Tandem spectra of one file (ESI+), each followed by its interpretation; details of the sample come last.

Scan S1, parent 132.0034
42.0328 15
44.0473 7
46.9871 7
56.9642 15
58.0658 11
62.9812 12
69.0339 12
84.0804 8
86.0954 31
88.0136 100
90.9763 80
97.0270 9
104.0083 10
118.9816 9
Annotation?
Likely salt cluster ion: C3H4NO2Na2+. A better scan would help confirm this. Elutes at 217 s.

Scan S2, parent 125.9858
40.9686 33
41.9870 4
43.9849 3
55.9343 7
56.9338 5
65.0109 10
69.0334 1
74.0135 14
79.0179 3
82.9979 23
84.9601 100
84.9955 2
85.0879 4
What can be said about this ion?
Likely inorganic or metal-containing ion. Elutes at 215 s.

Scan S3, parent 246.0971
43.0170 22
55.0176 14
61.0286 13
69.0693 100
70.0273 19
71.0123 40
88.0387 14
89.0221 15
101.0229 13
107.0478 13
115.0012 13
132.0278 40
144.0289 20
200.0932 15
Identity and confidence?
C10H16NO6+; most likely C10H15NO6 as [M+H]+. No structure assigned. Likely class: Carboxylic acids and derivatives. A better scan would help confirm this. Elutes at 221 s.
Fragment ions: m/z 43.0170 C2H3O+; m/z 55.0176 C3H3O+; m/z 61.0286 C2H5O2+; m/z 69.0693 C5H9+; m/z 71.0123 C3H3O2+; m/z 88.0387 C3H6NO2+; m/z 101.0229 C4H5O3+; m/z 144.0289 C5H6NO4+
Candidates for C10H15NO6 [M+H]+, with the chance of each: CC(C)CC(NC(=O)C1OC1C(=O)O)C(=O)O 0.11; CCC(C)C(NC(=O)C1OC1C(=O)O)C(=O)O (in silico) 0.08; not listed 0.81

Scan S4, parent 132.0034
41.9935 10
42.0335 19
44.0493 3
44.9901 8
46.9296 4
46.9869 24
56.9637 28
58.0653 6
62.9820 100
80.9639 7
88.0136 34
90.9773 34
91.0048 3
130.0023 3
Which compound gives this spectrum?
Likely inorganic or metal-containing ion. Elutes at 214 s.

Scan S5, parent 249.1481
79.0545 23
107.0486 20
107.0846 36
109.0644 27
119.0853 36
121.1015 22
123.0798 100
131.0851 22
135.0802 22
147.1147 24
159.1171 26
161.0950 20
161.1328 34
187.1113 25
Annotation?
C15H21O3+; most likely C15H20O3 as [M+H]+. No structure assigned. Elutes at 221 s.
Fragment ions: m/z 79.0545 C6H7+; m/z 107.0486 C7H7O+; m/z 107.0846 C8H11+; m/z 109.0644 C7H9O+; m/z 119.0853 C9H11+; m/z 121.1015 C9H13+; m/z 123.0798 C8H11O+; m/z 131.0851 C10H11+; m/z 135.0802 C9H11O+; m/z 159.1171 C12H15+ loss of C3H6O3; m/z 161.0950 C11H13O+ loss of C4H8O2; m/z 161.1328 C12H17+ loss of C3H4O3; m/z 187.1113 C13H15O+ loss of C2H6O2
Candidates for C15H20O3 [M+H]+, with the chance of each: Rupestonic acid, C=C(C(=O)O)C1CCC(C)C2CC(=O)C(C)=C2C1 0.07; CC1C(=CC=O)CC2OC3C(=O)C1(C)C2(C)C3C 0.05; CC1C(=O)C2OC3CC(=CC=O)C(C)C2(C)C31C 0.03; not listed 0.85

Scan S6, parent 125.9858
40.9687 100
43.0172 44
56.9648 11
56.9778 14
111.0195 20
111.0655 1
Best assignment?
Likely inorganic or metal-containing ion. Elutes at 220 s.

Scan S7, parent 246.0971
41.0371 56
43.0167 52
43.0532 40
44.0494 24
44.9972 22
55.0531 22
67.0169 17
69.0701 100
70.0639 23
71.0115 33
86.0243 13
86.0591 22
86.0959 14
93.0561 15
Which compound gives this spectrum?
C10H16NO6+; most likely C10H15NO6 as [M+H]+. No structure assigned. A better scan would help confirm this. Elutes at 221 s.
Fragment ions: m/z 43.0532 C3H7+; m/z 44.0494 C2H6N+; m/z 44.9972 CHO2+; m/z 67.0169 C4H3O+; m/z 69.0701 C5H9+; m/z 86.0243 C3H4NO2+; m/z 86.0591 C4H8NO+; m/z 86.0959 C5H12N+; m/z 93.0561 C6H7N+•
Candidates for C10H15NO6 [M+H]+, with the chance of each: CC(C)CC(NC(=O)C1OC1C(=O)O)C(=O)O 0.11; CCC(C)C(NC(=O)C1OC1C(=O)O)C(=O)O (in silico) 0.08; not listed 0.81

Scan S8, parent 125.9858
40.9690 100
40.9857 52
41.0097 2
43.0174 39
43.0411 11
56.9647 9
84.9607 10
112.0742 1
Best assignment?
Likely inorganic or metal-containing ion. Elutes at 213 s.

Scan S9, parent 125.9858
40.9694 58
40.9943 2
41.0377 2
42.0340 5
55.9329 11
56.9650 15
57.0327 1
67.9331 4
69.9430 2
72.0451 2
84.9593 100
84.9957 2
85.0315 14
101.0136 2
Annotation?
Likely inorganic or metal-containing ion. Elutes at 208 s.

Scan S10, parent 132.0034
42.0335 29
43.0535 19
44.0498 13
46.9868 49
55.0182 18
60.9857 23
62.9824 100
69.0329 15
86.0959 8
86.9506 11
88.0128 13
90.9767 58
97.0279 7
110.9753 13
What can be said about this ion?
Likely salt cluster ion: C3H4NO2Na2+. Elutes at 218 s.

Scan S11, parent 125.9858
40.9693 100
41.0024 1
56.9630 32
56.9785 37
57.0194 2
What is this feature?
Likely inorganic or metal-containing ion. Elutes at 222 s.

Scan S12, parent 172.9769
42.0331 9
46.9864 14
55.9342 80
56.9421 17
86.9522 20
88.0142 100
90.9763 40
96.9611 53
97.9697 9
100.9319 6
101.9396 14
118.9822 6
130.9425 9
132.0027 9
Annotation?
Likely inorganic or metal-containing ion. Elutes at 210 s.

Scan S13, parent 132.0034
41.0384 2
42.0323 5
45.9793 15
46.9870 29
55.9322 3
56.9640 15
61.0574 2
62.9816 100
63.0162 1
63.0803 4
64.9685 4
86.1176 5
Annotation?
Likely inorganic or metal-containing ion. Elutes at 221 s.

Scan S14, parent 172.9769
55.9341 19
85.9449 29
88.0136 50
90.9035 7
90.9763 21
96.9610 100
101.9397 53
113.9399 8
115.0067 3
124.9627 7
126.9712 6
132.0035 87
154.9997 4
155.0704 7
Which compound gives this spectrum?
Likely inorganic or metal-containing ion. Elutes at 218 s.

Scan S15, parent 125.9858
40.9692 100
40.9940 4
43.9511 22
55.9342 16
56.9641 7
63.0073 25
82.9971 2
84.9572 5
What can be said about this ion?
Likely inorganic or metal-containing ion. Elutes at 217 s.

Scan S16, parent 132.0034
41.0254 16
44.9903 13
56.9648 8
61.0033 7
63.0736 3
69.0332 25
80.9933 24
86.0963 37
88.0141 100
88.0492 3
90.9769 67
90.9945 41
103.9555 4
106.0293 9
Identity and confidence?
Likely salt cluster ion: C3H4NO2Na2+. A better scan would help confirm this. Elutes at 213 s.

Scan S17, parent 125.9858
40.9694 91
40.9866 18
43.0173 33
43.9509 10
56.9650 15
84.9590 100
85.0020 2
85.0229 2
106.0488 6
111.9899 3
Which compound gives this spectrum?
Likely inorganic or metal-containing ion. Elutes at 220 s.

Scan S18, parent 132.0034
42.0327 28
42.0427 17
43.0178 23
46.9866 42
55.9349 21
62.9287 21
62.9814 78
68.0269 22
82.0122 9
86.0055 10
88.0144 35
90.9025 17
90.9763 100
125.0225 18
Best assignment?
Likely inorganic or metal-containing ion. Elutes at 219 s.

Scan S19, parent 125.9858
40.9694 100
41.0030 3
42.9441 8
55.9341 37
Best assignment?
Likely inorganic or metal-containing ion. Elutes at 219 s.

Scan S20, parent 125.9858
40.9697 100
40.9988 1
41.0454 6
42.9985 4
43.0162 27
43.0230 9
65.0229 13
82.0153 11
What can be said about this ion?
Likely inorganic or metal-containing ion. Elutes at 215 s.

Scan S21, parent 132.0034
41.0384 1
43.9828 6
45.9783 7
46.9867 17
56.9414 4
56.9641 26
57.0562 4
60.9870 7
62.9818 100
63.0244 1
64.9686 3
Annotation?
Likely inorganic or metal-containing ion. Elutes at 219 s.

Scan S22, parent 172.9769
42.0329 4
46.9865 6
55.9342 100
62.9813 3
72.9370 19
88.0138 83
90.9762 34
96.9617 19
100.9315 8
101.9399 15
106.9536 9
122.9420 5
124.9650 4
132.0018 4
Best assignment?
Likely inorganic or metal-containing ion. Elutes at 218 s.

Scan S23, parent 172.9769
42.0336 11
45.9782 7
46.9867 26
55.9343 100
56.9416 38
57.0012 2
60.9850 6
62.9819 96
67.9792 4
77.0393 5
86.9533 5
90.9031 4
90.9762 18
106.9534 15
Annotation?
Likely inorganic or metal-containing ion. Elutes at 218 s.

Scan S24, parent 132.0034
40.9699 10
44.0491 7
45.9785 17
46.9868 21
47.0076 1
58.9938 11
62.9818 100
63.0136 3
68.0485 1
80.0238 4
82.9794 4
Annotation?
Likely inorganic or metal-containing ion. Elutes at 218 s.

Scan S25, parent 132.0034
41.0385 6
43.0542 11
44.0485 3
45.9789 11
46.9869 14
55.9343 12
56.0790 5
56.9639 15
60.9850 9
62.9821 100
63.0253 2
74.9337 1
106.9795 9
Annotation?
Likely inorganic or metal-containing ion. Elutes at 214 s.

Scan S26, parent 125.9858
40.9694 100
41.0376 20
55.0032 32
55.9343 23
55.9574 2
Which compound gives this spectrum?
Likely inorganic or metal-containing ion. Elutes at 208 s.

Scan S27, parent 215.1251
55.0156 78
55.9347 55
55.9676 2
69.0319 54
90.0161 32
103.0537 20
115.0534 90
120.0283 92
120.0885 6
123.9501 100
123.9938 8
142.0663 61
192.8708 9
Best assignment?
No confident formula. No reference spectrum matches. Elutes at 218 s.

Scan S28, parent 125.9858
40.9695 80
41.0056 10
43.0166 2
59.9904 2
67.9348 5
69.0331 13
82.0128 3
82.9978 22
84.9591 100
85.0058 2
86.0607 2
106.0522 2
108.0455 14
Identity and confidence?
Likely inorganic or metal-containing ion. Elutes at 214 s.

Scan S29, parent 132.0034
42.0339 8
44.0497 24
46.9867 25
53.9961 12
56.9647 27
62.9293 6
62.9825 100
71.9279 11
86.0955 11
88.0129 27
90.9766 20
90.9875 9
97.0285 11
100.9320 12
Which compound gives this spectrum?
Likely salt cluster ion: C3H4NO2Na2+. Elutes at 210 s.

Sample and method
Sample origin: Aspergillus section Flavi
Instrument: Agilent Quadrupole Time-of-Flight LC/MS
Time: 7 days
Material: agar culture plugs
Extract: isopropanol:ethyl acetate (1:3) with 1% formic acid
Medium: Czapek yeast agar (CYA)
Title: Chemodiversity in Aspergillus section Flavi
